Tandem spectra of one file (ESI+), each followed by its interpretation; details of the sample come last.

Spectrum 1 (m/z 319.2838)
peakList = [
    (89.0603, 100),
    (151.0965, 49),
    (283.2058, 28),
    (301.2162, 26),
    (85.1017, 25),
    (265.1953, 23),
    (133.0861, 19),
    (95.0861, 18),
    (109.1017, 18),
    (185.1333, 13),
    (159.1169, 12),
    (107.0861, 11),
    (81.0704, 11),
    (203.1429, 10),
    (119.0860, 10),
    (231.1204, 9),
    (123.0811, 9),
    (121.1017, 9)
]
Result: Ion formula probably C18H39O4+. Confidence 0.57. Eluted at 10.8 min.
Fragment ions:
81.0704 C6H9+
85.1017 C6H13+
95.0861 C7H11+
107.0861 C8H11+
109.1017 C8H13+
119.0860 C9H11+
121.1017 C9H13+ (C9H26O4 lost)
123.0811 C8H11O+ (C10H28O3 lost)
151.0965 C6H15O4+ (C12H24 lost)
Structure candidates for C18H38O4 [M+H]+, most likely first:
Triethylene Glycol Monododecyl Ether, CCCCCCCCCCCCOCCOCCOCCO (0.18)
something else (0.82)

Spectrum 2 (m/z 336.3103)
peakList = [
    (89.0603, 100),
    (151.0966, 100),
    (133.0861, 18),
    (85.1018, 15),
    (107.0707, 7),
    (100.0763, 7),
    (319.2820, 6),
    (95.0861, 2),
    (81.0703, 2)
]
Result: [M+NH4]+ of C18H38O4; probably Triethylene Glycol Monododecyl Ether, CCCCCCCCCCCCOCCOCCOCCO or a near isomer. Likely class: Organooxygen compounds. Confidence 0.72. Eluted at 10.8 min.
Fragment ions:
85.1018 C6H13+
107.0707 C4H11O3+
151.0966 C6H15O4+ (C12H27N lost)
Structure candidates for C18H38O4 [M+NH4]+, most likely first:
Triethylene Glycol Monododecyl Ether, CCCCCCCCCCCCOCCOCCOCCO (0.72)
2-[2-[2-(10-methylundecoxy)ethoxy]ethoxy]ethanol, CC(C)CCCCCCCCCOCCOCCOCCO (0.06)
2-[2-[2-(3-methylundecoxy)ethoxy]ethoxy]ethanol, CCCCCCCCC(C)CCOCCOCCOCCO (0.05)
2-[2-[2-(9-methylundecoxy)ethoxy]ethoxy]ethanol, CCC(C)CCCCCCCCOCCOCCOCCO (0.04)
2-[2-[2-(5-methylundecoxy)ethoxy]ethoxy]ethanol, CCCCCCC(C)CCCCOCCOCCOCCO (0.03)
something else (0.10)

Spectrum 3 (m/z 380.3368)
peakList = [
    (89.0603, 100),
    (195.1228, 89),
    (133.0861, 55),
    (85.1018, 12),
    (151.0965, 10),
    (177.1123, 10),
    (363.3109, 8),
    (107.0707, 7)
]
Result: Tentatively 3,6,9,12-Tetraoxatetracosan-1-ol, CCCCCCCCCCCCOCCOCCOCCOCCO or a related isomer (C20H42O5, [M+NH4]+). Likely class: Organooxygen compounds. Confidence 0.69. Eluted at 10.8 min.
Fragment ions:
85.1018 C6H13+
107.0707 C4H11O3+
151.0965 C6H15O4+
195.1228 C8H19O5+ (C12H27N lost)
363.3109 C20H43O5+ (NH3 lost)
Structure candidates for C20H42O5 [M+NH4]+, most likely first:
3,6,9,12-Tetraoxatetracosan-1-ol, CCCCCCCCCCCCOCCOCCOCCOCCO (0.69)
2-[2-[2-(2-dodecan-2-yloxyethoxy)ethoxy]ethoxy]ethanol, CCCCCCCCCCC(C)OCCOCCOCCOCCO (0.09)
2-[2-[2-(2-dodecan-3-yloxyethoxy)ethoxy]ethoxy]ethanol, CCCCCCCCCC(CC)OCCOCCOCCOCCO (0.06)
something else (0.16)

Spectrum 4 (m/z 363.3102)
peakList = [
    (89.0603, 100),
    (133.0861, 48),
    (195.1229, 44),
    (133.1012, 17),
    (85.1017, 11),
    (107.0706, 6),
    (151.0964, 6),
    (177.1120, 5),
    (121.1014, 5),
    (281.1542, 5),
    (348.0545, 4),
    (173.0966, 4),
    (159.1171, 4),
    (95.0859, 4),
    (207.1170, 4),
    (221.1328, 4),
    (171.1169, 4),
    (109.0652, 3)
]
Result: Tentatively 3,6,9,12-Tetraoxatetracosan-1-ol, CCCCCCCCCCCCOCCOCCOCCOCCO or a related isomer (C20H42O5, [M+H]+). Likely class: Organooxygen compounds. Confidence 0.56. Eluted at 10.9 min.
Fragment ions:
85.1017 C6H13+
107.0706 C4H11O3+
121.1014 C9H13+
133.1012 C10H13+
151.0964 C6H15O4+
195.1229 C8H19O5+ (C12H24 lost)
Structure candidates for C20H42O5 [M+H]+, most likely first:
3,6,9,12-Tetraoxatetracosan-1-ol, CCCCCCCCCCCCOCCOCCOCCOCCO (0.29)
2-[2-[2-[2-(3-methylundecoxy)ethoxy]ethoxy]ethoxy]ethanol, CCCCCCCCC(C)CCOCCOCCOCCOCCO (0.03)
something else (0.68)

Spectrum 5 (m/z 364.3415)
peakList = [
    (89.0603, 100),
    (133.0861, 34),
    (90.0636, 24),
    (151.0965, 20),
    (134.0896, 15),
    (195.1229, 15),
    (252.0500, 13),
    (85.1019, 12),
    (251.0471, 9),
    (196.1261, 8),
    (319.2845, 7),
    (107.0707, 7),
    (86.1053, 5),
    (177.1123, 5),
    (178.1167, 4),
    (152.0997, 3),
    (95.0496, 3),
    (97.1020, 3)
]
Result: Tentatively 2-[2-(2-tetradecoxyethoxy)ethoxy]ethanol, CCCCCCCCCCCCCCOCCOCCOCCO or a related isomer (C20H42O4, [M+NH4]+). Likely class: Organooxygen compounds. Confidence 0.52. Eluted at 10.9 min.
Fragment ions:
85.1019 C6H13+
107.0707 C4H11O3+
151.0965 C6H15O4+
319.2845 C18H39O4+ (C2H7N lost)
Structure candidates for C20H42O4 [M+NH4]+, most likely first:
2-[2-(2-tetradecoxyethoxy)ethoxy]ethanol, CCCCCCCCCCCCCCOCCOCCOCCO (0.52)
something else (0.48)

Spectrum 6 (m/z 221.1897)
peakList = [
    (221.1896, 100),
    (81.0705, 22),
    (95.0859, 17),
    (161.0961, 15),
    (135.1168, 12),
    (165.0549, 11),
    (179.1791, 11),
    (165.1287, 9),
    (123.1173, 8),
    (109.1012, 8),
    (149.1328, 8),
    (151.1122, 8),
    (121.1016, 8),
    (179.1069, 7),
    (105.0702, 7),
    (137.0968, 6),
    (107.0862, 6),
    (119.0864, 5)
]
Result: [M+H]+ of C15H24O; best candidate, uncertain: 2,6-di-tert-butyl-4-methylphenol, Cc1cc(C(C)(C)C)c(O)c(C(C)(C)C)c1. Likely class: Prenol lipids. Confidence 0.58. Eluted at 10.9 min.
Fragment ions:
81.0705 C6H9+ (C9H16O lost)
95.0859 C7H11+ (C8H14O lost)
105.0702 C8H9+ (C7H16O lost)
107.0862 C8H11+ (C7H14O lost)
109.1012 C8H13+ (C7H12O lost)
119.0864 C9H11+ (C6H14O lost)
121.1016 C9H13+ (C6H12O lost)
123.1173 C9H15+ (C6H10O lost)
135.1168 C10H15+ (C5H10O lost)
137.0968 C9H13O+ (C6H12 lost)
149.1328 C11H17+ (C4H8O lost)
151.1122 C10H15O+ (C5H10 lost)
165.1287 C11H17O+ (C4H8 lost)
179.1791 C13H23+ (C2H2O lost)
221.1896 precursor
Structure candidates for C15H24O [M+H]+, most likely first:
2,6-di-tert-butyl-4-methylphenol, Cc1cc(C(C)(C)C)c(O)c(C(C)(C)C)c1 (0.58)
3,7,11-trimethyldodeca-1,5,7,11-tetraen-3-ol, C=CC(C)(O)CC=CC(C)=CCCC(=C)C (0.05)
3-ethenyl-3,7-dimethyl-2-propan-2-ylideneoct-6-enal, C=CC(C)(CCC=C(C)C)C(C=O)=C(C)C (0.03)
something else (0.34)

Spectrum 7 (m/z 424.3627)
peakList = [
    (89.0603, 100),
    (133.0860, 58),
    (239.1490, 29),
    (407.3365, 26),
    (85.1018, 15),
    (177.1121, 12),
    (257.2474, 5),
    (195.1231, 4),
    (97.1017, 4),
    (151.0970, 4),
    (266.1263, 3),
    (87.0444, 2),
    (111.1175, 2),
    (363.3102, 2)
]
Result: [M+NH4]+ of C22H46O6; probably Laureth-5, CCCCCCCCCCCCOCCOCCOCCOCCOCCO or a near isomer. Likely class: Organooxygen compounds. Confidence 0.82. Eluted at 10.9 min.
Fragment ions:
85.1018 C6H13+
195.1231 C8H19O5+
239.1490 C10H23O6+ (C12H27N lost)
Structure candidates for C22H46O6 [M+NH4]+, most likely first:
Laureth-5, CCCCCCCCCCCCOCCOCCOCCOCCOCCO (0.82)
something else (0.18)

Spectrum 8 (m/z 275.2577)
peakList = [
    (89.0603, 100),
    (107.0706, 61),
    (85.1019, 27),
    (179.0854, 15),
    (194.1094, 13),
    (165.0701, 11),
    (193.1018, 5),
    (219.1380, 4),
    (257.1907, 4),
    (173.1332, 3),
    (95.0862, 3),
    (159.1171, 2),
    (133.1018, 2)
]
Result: Tentatively 2-(2-dodecoxyethoxy)ethanol, CCCCCCCCCCCCOCCOCCO or a related isomer (C16H34O3, [M+H]+). Likely class: Organooxygen compounds. Confidence 0.57. Eluted at 10.9 min.
Fragment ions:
85.1019 C6H13+ (C10H22O3 lost)
107.0706 C4H11O3+ (C12H24 lost)
Structure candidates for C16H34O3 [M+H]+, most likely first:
2-(2-dodecoxyethoxy)ethanol, CCCCCCCCCCCCOCCOCCO (0.57)
something else (0.43)

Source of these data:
Source given for the study: environmental samples
MS platform: Q Exactive
Preparation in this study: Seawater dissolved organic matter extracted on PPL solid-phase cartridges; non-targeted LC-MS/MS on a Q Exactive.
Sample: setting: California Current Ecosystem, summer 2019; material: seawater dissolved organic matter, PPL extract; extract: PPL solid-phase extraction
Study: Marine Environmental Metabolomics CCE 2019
